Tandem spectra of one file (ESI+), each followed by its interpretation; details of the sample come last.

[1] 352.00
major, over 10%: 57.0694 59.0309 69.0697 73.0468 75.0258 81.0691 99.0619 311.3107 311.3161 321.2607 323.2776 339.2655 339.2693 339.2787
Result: Fragments with one fitting formula: 69.0697 C5H9+, 57.0694 C4H9+. No confident formula. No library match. It comes off at 1018 s.

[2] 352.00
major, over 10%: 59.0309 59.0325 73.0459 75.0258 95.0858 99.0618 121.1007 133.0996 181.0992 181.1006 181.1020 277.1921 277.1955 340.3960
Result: Fragments with one fitting formula: 95.0858 C7H11+. No confident formula. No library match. It comes off at 945 s.

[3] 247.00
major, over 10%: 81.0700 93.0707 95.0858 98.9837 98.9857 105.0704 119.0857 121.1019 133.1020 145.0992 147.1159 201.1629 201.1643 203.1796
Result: No confident formula. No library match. It comes off at 952 s.

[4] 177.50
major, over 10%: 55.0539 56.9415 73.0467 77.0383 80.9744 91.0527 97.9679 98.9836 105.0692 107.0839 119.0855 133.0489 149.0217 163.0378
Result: No confident formula. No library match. It comes off at 1019 s.

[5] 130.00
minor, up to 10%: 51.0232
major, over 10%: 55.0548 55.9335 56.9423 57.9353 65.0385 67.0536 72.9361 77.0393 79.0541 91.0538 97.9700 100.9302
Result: No confident formula. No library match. It comes off at 968 s.

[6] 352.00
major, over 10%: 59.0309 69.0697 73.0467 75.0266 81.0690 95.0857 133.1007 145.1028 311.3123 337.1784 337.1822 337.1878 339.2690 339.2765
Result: Fragments with one fitting formula: 95.0857 C7H11+, 69.0697 C5H9+. No confident formula. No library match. It comes off at 959 s.

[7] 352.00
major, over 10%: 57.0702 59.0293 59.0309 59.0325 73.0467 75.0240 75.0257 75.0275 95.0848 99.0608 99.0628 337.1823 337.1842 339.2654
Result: Fragments with one fitting formula: 57.0702 C4H9+. No confident formula. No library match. It comes off at 968 s.

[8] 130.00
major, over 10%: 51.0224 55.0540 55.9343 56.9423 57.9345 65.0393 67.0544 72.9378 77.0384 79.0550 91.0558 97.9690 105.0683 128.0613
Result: No confident formula. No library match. It comes off at 939 s.

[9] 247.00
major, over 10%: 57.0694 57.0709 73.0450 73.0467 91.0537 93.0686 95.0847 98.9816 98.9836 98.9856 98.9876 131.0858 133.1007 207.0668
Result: No confident formula. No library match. It comes off at 1016 s.

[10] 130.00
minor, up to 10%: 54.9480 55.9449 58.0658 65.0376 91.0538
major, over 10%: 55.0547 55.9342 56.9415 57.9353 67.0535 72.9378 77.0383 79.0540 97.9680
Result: No confident formula. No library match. It comes off at 992 s.

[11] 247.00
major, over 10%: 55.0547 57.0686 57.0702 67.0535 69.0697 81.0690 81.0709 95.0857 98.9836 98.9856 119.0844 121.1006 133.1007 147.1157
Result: Fragments with one fitting formula: 55.0547 C4H7+. No confident formula. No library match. It comes off at 949 s.

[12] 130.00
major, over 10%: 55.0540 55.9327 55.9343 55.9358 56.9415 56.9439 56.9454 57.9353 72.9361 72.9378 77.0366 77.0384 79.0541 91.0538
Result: No confident formula. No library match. It comes off at 952 s.

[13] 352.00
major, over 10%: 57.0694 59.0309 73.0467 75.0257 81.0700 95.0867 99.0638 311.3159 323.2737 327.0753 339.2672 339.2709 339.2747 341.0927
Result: Fragments with one fitting formula: 81.0700 C6H9+. No confident formula. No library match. It comes off at 980 s.

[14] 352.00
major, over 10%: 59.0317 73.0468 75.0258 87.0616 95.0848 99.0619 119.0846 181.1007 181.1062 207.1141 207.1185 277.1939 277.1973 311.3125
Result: No confident formula. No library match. It comes off at 949 s.

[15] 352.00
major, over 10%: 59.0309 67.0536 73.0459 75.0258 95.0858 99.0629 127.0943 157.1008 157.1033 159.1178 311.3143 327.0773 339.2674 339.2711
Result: Fragments with one fitting formula: 95.0858 C7H11+. No confident formula. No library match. It comes off at 1005 s.

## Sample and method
Source given for the study: Water
Sample metadata: material: river water passive sampler extract; method: in-house method, reversed-phase LC-HRMS
MassIVE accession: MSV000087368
